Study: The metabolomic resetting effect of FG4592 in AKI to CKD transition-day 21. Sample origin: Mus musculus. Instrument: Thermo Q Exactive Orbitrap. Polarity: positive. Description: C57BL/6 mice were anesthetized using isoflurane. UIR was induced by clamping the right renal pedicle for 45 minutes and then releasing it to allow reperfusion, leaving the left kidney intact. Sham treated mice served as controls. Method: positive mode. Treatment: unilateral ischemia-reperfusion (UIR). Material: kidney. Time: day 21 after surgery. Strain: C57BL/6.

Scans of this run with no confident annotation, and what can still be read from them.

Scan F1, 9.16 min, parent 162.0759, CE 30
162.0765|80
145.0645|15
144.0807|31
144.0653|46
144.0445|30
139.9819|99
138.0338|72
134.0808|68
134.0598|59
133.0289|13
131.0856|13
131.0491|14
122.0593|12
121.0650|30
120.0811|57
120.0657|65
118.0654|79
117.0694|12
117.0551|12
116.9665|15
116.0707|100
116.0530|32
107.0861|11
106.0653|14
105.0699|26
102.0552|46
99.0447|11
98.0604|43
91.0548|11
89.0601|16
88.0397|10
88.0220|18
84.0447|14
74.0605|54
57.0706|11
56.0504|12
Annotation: Likely formula C6H11NO4 ([M+H]+, ion C6H12NO4+). The spectrum may be mixed.

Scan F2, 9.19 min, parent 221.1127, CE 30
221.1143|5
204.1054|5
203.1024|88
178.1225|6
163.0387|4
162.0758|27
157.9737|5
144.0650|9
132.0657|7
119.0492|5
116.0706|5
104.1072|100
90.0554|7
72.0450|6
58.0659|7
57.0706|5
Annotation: Likely formula C8H16N2O5 ([M+H]+, ion C8H17N2O5+). Estimated probability 0.85.
Chance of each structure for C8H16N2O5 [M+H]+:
- 5-amino-2-(2,3-dihydroxypropylamino)-5-oxopentanoic acid, NC(=O)CCC(NCC(O)CO)C(=O)O 0.08
- CC(NC(CCC(N)=O)C(=O)O)C(O)O 0.06
- none of these 0.86
Annotated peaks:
- 221.1143 = C8H17N2O5+ precursor
- 203.1024 = C8H15N2O4+ (H2O lost)
- 162.0758 = C6H12NO4+ (C2H5NO lost)
- 144.0650 = C6H10NO3+ (C2H7NO2 lost)
- 132.0657 = C5H10NO3+ (C3H7NO2 lost)
- 116.0706 = C5H10NO2+ (C3H7NO3 lost)
- 104.1072 = C5H14NO+ (C3H3NO4 lost)
- 90.0554 = C3H8NO2+ (C5H9NO3 lost)
- 72.0450 = C3H6NO+ (C5H11NO4 lost)
- 58.0659 = C3H8N+ (C5H9NO5 lost)
- 57.0706 = C4H9+ (C4H8N2O5 lost)

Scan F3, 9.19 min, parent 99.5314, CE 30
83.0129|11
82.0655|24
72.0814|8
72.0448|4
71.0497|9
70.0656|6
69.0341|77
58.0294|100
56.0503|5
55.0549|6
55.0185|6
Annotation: Not annotated. The spectrum may be mixed.

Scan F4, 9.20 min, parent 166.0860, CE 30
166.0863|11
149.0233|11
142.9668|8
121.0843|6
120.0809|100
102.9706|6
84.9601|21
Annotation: Likely Phenylalanine, NC(Cc1ccccc1)C(=O)O (C9H11NO2, [M+H]+). Estimated probability 0.86.
Chance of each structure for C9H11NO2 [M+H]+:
- Phenylalanine, NC(Cc1ccccc1)C(=O)O 0.86
- none of these 0.14
Annotated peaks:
- 166.0863 = C9H12NO2+ precursor
- 120.0809 = C8H10N+ phenylalanine immonium

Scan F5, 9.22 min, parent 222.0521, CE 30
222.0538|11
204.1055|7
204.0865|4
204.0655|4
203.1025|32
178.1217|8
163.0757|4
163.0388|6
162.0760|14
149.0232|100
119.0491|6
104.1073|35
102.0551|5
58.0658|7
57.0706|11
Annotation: Small ions: 149.0232 C8H5O3+, 102.0551 C4H8NO2+, 58.0658 C3H8N+. Often a marker: 149.0232 (phthalate); isomers are possible.

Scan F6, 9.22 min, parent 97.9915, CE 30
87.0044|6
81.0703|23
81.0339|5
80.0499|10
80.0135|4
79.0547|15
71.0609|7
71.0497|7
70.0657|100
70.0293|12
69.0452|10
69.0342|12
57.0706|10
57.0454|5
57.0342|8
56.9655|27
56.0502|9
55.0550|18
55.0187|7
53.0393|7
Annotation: Not annotated. The spectrum may be mixed.

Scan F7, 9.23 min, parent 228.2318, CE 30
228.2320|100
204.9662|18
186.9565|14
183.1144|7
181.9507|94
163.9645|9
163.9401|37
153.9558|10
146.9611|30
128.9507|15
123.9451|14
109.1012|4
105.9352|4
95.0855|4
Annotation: Reads as inorganic or metal-containing ion. A better scan would help confirm this. Estimated probability 0.78. The spectrum may be mixed.

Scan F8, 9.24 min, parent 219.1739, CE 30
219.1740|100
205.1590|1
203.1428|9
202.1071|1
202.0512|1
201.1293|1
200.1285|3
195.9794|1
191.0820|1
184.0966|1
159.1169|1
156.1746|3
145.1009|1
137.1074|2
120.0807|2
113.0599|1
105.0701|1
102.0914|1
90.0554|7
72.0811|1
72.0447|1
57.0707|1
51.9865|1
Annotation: Small ions: 159.1169 C12H15+, 156.1746 C10H22N+, 105.0701 C8H9+.

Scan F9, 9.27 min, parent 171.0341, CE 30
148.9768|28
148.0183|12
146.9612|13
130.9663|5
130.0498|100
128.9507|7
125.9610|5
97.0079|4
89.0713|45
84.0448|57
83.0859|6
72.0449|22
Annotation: Small ions: 84.0448 C4H6NO+. Often a marker: 84.0448 (glutamate or glutamine fragment); isomers are possible. The spectrum may be mixed.

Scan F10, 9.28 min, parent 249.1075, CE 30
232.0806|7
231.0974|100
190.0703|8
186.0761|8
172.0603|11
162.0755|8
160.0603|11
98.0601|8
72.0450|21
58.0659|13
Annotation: Likely formula C9H16N2O6 ([M+H]+, ion C9H17N2O6+). Estimated probability 0.85.
Annotated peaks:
- 231.0974 = C9H15N2O5+ (H2O lost)
- 186.0761 = C8H12NO4+ (CH5NO2 lost)
- 172.0603 = C7H10NO4+ (C2H7NO2 lost)
- 162.0755 = C6H12NO4+ (C3H5NO2 lost)
- 160.0603 = C6H10NO4+ (C3H7NO2 lost)
- 98.0601 = C5H8NO+ (C4H9NO5 lost)
- 72.0450 = C3H6NO+ (C6H11NO5 lost)
- 58.0659 = C3H8N+ (C6H9NO6 lost)

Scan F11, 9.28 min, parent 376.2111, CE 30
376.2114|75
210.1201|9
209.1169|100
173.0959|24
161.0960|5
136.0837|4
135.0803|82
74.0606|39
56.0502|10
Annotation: Likely CC(C)(c1ccc(OCC(O)CN)cc1)c1ccc(OCC(O)CO)cc1 (C21H29NO5, [M+H]+). Estimated probability 0.82.
Chance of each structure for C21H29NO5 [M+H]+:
- CC(C)(c1ccc(OCC(O)CN)cc1)c1ccc(OCC(O)CO)cc1 0.82
- none of these 0.18
Annotated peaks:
- 376.2114 = C21H30NO5+ precursor
- 209.1169 = C12H17O3+ (C9H13NO2 lost)
- 173.0959 = C12H13O+
- 161.0960 = C11H13O+
- 135.0803 = C9H11O+
- 74.0606 = C3H8NO+
- 56.0502 = C3H6N+

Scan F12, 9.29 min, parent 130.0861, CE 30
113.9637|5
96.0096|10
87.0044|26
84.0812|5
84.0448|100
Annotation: Likely formula C6H11NO2 ([M+H]+, ion C6H12NO2+). Estimated probability 0.82. The spectrum may be mixed.
Annotated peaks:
- 84.0812 = C5H10N+ (CH2O2 lost)
- 84.0448 = C4H6NO+ (C2H6O lost)

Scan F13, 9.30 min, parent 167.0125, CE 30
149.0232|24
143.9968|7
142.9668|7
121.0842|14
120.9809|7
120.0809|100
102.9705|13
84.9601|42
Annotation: Not annotated. The spectrum may be mixed.

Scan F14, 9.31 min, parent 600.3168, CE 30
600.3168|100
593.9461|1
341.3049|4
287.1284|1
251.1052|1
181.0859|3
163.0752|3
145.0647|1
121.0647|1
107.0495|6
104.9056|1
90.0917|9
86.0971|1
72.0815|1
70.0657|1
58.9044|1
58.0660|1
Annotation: Small ions: 145.0647 C10H9O+, 121.0647 C8H9O+, 107.0495 C7H7O+, 90.0917 C4H12NO+, 86.0971 C5H12N+, 72.0815 C4H10N+, 70.0657 C4H8N+. Candidate ion formulas, none certain: C33H46NO9+ 0.34; C28H51NNaO9S+ 0.10.

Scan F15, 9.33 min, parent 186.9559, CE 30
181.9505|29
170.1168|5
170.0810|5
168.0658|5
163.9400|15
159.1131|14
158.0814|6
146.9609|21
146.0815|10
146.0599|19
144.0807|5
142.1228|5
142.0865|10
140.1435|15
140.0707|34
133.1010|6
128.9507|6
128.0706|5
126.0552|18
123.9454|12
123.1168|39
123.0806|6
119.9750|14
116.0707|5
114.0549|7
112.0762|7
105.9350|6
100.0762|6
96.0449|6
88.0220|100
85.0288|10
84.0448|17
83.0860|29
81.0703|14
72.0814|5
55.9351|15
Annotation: Probably not a sample metabolite as such: iron adduct ion, FeC4H5NO4+. A better scan would help confirm this. Estimated probability 0.91. The spectrum may be mixed.

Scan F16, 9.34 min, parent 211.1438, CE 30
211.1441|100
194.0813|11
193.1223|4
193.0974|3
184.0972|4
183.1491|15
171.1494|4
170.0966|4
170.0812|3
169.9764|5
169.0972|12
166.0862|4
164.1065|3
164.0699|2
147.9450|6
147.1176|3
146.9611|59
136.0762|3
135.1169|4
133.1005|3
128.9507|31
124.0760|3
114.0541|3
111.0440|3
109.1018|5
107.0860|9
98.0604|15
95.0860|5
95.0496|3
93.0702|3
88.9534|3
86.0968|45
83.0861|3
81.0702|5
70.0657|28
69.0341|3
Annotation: Best ion formula, uncertain: C11H19N2O2+. Estimated probability 0.83. The spectrum may be mixed.
Annotated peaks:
- 211.1441 = C11H19N2O2+ precursor
- 183.1491 = C10H19N2O+ (CO lost)
- 169.0972 = C8H13N2O2+ (C3H6 lost)
- 166.0862 = C9H12NO2+ (C2H7N lost)
- 164.1065 = C10H14NO+ (CH5NO lost)
- 136.0762 = C8H10NO+ (C3H9NO lost)
- 135.1169 = C10H15+ (CH4N2O2 lost)
- 133.1005 = C10H13+ (CH6N2O2 lost)
- 124.0760 = C7H10NO+ (C4H9NO lost)
- 111.0440 = C6H7O2+ (C5H12N2 lost)
- 109.1018 = C8H13+ (C3H6N2O2 lost)
- 107.0860 = C8H11+ (C3H8N2O2 lost)
- 98.0604 = C5H8NO+ (C6H11NO lost)
- 95.0860 = C7H11+ (C4H8N2O2 lost)
- 95.0496 = C6H7O+ (C5H12N2O lost)
- 93.0702 = C7H9+ (C4H10N2O2 lost)
- 86.0968 = C5H12N+ (C6H7NO2 lost)
- 83.0861 = C6H11+ (C5H8N2O2 lost)
- 81.0702 = C6H9+ (C5H10N2O2 lost)
- 70.0657 = C4H8N+ (C7H11NO2 lost)
- 69.0341 = C4H5O+ (C7H14N2O lost)
